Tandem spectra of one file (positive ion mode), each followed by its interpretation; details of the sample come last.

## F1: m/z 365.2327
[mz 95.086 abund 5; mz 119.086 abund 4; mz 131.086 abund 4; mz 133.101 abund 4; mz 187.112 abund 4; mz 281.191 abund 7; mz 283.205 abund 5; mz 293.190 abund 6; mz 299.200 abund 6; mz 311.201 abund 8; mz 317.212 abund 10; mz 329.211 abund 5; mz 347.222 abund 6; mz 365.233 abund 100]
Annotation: Likely formula C21H32O5 ([M+H]+, ion C21H33O5+). Observed at 144 s.
Structure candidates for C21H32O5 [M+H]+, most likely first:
  3a,11b,21-Trihydroxy-20-oxo-5b-pregnan-18-al, CC12CCC(O)CC1CCC1C2C(O)CC2(C=O)C(C(=O)CO)CCC12 (26%)
  Tetrahydrocortisone, CC12CCC(O)CC1CCC1C2C(=O)CC2(C)C1CCC2(O)C(=O)CO (16%)
  Tetrahydroaldosterone, CC12CCC(O)CC1CCC1C2C2CC3(C(O)O2)C(C(=O)CO)CCC13 (5%)
  none of these (53%)
Fragment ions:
  95.086 C7H11+
  119.086 C9H11+
  131.086 C10H11+
  133.101 C10H13+
  187.112 C13H15O+ loss of C8H18O4
  281.191 C20H25O+ loss of CH8O4
  283.205 C20H27O+ loss of CH6O4
  293.190 C21H25O+ loss of H8O4
  299.200 C20H27O2+ loss of CH6O3
  311.201 C21H27O2+ loss of 3 H2O
  317.212 C20H29O3+ loss of CH4O2
  329.211 C21H29O3+ loss of 2 H2O
  347.222 C21H31O4+ loss of H2O
  365.233 C21H33O5+ precursor

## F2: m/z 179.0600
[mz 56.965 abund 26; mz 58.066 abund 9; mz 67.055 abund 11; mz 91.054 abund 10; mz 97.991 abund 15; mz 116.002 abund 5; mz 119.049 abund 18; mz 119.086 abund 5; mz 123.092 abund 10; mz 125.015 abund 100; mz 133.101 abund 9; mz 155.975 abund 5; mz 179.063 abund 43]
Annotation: Likely formula C11H11Cl ([M+H]+, ion C11H12Cl+). Likely class: Benzene and substituted derivatives. Observed at 146 s.
Fragment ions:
  67.055 C5H7+ loss of C6H5Cl
  91.054 C7H7+ loss of C4H5Cl
  97.991 C5H3Cl+•
  119.086 C9H11+ loss of C2HCl
  125.015 C7H6Cl+ loss of C4H6
  179.063 C11H12Cl+ precursor

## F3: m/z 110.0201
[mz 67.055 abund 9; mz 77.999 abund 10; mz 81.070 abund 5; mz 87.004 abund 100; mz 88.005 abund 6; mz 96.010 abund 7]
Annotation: No confident formula. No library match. Observed at 147 s.

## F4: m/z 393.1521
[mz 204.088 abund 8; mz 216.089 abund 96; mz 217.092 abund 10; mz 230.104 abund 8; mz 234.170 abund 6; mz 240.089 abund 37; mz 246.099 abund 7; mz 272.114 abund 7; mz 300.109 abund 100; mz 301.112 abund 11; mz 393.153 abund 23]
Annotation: Tentatively COC(=O)NC(C(=O)OC)C(O)Cc1c(C)nc2n(C)c3nc[nH]c3c(=O)n12 (C16H20N6O6, [M+H]+). Observed at 147 s.
Structure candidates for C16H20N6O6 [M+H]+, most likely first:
  COC(=O)NC(C(=O)OC)C(O)Cc1c(C)nc2n(C)c3nc[nH]c3c(=O)n12 (67%)
  COC(=O)NC(CC(O)c1c(C)nc2n(C)c3nc[nH]c3c(=O)n12)C(=O)OC (in silico) (3%)
  none of these (30%)
Fragment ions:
  204.088 C9H10N5O+ loss of C7H11NO5
  216.089 C10H10N5O+ loss of C6H11NO5
  230.104 C11H12N5O+ loss of C5H9NO5
  240.089 C12H10N5O+ loss of C4H11NO5
  246.099 C11H12N5O2+ loss of C5H9NO4
  300.109 C14H14N5O3+ loss of C2H7NO3
  393.153 C16H21N6O6+ precursor

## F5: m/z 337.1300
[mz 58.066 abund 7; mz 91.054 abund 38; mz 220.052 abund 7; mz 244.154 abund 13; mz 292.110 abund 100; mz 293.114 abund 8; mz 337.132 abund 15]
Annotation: Precursor loses CH3NO to 292.110. Small ions: 91.054 C7H7+, 58.066 C3H8N+. Formula candidates: C17H22ClN2O3+ 0.09. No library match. Observed at 147 s.

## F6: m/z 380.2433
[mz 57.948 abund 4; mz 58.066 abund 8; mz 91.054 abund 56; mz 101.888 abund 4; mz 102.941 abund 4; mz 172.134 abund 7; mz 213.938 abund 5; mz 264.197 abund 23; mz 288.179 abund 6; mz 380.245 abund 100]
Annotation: Ion formula probably C21H34NO5+. Observed at 148 s.
Fragment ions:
  58.066 C3H8N+
  91.054 C7H7+
  172.134 C9H18NO2+
  264.197 C16H26NO2+ loss of C5H8O3
  380.245 C21H34NO5+ precursor

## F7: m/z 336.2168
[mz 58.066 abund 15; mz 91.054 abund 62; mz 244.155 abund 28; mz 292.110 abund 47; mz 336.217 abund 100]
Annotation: Ion formula probably C19H30NO4+. Observed at 148 s.
Fragment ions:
  58.066 C3H8N+
  91.054 C7H7+
  244.155 C12H22NO4+ loss of C7H8
  336.217 C19H30NO4+ precursor

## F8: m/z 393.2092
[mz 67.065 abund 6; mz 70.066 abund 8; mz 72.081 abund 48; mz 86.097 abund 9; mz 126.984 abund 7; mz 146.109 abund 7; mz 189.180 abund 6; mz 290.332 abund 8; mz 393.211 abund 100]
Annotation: Small ions: 86.097 C5H12N+, 72.081 C4H10N+, 70.066 C4H8N+. No confident formula. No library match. Observed at 150 s.

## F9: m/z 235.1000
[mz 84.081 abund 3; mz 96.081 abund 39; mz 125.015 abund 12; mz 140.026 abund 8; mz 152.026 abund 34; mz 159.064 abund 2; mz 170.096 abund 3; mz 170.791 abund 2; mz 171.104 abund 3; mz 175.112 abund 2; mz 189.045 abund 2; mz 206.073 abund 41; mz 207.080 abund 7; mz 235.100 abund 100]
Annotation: Formula candidates: C13H16ClN2+ 0.68. If right, neutral C13H15ClN2, [M+H]+. Under C13H16ClN2+: fragments: 206.073 C12H13ClN+, 170.096 C12H12N+, 152.026 C8H7ClN+, 140.026 C7H7ClN+, 125.015 C7H6Cl+, 96.081 C6H10N+, 84.081 C5H10N+. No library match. Observed at 150 s.

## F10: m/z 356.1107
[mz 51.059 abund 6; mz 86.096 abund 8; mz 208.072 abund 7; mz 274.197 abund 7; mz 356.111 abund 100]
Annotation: Ion formula probably C17H19NNaO6+. This ion alone may not settle the call. Observed at 151 s.

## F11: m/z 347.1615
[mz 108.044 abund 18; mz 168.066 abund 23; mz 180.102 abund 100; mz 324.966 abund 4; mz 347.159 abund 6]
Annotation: Small ions: 168.066 C8H10NO3+, 108.044 C6H6NO+. Formula candidates: C18H23N2O5+ 0.11. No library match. Observed at 152 s.

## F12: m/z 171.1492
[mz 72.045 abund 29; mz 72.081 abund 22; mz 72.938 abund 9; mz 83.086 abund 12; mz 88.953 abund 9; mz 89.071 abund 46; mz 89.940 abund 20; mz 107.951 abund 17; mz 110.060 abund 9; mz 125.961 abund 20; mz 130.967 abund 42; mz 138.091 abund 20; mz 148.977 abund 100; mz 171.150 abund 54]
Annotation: Ion formula probably C9H19N2O+. Some main peaks are unassigned, so the spectrum may be mixed. Observed at 153 s.

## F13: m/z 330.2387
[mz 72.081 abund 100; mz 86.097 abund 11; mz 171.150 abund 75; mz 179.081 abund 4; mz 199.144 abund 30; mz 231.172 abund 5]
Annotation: Likely formula C16H31N3O4 ([M+H]+, ion C16H32N3O4+). Observed at 153 s.
Structure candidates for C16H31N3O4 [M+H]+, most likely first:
  Val-Val-Leu, CC(C)CC(NC(=O)C(NC(=O)C(N)C(C)C)C(C)C)C(=O)O (29%)
  Val-Val-Ile, CCC(C)C(NC(=O)C(NC(=O)C(N)C(C)C)C(C)C)C(=O)O (18%)
  none of these (53%)
Fragment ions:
  72.081 C4H10N+
  86.097 C5H12N+
  171.150 C9H19N2O+ loss of C7H13NO3
  179.081 C9H11N2O2+ loss of C7H21NO2
  199.144 C10H19N2O2+ loss of C6H13NO2

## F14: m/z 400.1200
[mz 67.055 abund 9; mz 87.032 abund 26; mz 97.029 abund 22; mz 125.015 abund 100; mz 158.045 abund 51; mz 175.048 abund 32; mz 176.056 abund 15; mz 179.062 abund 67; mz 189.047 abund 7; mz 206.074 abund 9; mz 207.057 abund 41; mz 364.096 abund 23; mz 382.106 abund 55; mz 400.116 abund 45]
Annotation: Small ions: 158.045 C6H8NO4+, 97.029 C5H5O2+, 67.055 C5H7+. No confident formula. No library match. Observed at 154 s.

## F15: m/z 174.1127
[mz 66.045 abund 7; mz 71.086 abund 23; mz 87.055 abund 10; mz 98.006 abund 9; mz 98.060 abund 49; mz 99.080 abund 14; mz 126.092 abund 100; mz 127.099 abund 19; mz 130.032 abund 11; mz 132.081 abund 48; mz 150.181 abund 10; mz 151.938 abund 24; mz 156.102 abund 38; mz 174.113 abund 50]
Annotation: Ion formula probably C8H16NO3+. Observed at 154 s.
Fragment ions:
  71.086 C5H11+ loss of C3H5NO3
  98.060 C5H8NO+ loss of C3H8O2
  99.080 C6H11O+ loss of C2H5NO2
  126.092 C7H12NO+ loss of CH4O2
  156.102 C8H14NO2+ loss of H2O
  174.113 C8H16NO3+ precursor

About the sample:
Species: Rattus norvegicus
Instrument: Q Exactive
Preparation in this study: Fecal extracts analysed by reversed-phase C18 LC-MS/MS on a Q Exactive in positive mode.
Treatment: prebiotic diet
Material: feces
Setting: chronic disruption of rhythms
Title: ONR Primary - Rat - fecal
